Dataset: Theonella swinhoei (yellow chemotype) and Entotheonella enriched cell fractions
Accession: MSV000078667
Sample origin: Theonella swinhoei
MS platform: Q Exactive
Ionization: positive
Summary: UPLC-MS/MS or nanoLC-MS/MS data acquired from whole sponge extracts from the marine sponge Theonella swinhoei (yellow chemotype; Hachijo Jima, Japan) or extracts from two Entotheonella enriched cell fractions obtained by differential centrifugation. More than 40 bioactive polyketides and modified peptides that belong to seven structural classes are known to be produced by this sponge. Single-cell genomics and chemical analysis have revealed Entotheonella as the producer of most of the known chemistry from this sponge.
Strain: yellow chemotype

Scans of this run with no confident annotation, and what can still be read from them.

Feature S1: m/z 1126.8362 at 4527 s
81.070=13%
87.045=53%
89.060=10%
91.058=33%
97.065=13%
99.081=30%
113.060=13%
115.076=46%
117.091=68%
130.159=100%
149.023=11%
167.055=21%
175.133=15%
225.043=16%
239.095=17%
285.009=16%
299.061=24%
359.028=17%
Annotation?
Low-mass fragments fit 130.159 C8H20N+, 89.060 C4H9O2+, 87.045 C4H7O2+.

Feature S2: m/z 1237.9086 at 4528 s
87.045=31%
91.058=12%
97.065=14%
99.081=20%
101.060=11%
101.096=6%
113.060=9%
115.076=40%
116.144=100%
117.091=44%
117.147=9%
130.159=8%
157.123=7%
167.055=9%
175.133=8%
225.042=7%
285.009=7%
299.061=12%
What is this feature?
Low-mass fragments fit 130.159 C8H20N+, 116.144 C7H18N+, 87.045 C4H7O2+.

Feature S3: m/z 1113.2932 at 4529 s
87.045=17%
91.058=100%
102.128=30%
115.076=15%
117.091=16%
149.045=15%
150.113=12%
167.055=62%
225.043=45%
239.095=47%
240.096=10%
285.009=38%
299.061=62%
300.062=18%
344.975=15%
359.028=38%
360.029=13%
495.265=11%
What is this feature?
Reads as siloxane background ion.

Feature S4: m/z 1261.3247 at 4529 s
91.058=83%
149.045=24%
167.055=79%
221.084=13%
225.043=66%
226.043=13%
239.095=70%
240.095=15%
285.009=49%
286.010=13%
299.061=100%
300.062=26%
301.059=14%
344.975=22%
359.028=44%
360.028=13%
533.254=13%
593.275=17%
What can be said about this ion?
Reads as siloxane background ion.

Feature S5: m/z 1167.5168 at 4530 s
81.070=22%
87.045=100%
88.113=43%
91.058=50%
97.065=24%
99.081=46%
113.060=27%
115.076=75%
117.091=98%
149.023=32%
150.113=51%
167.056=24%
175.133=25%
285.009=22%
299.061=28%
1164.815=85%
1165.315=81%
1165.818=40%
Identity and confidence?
Low-mass fragments fit 150.113 C6H16NO3+, 88.113 C5H14N+, 87.045 C4H7O2+, 81.070 C6H9+.

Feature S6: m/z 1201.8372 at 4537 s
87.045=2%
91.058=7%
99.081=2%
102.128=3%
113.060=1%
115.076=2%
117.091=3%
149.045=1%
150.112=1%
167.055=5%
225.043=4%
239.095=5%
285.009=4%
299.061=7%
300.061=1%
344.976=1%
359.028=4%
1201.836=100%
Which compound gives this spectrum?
Reads as siloxane background ion.

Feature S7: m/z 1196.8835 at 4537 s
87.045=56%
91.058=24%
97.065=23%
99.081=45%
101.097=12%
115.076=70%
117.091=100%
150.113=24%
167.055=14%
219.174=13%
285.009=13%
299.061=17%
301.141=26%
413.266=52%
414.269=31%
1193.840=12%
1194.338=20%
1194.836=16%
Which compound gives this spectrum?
Low-mass fragments fit 150.113 C6H16NO3+, 87.045 C4H7O2+.

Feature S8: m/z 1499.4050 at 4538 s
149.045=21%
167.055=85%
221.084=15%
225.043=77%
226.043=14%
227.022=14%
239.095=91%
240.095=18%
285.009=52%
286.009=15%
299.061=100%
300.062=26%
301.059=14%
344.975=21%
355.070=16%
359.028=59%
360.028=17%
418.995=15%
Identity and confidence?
Reads as siloxane background ion.
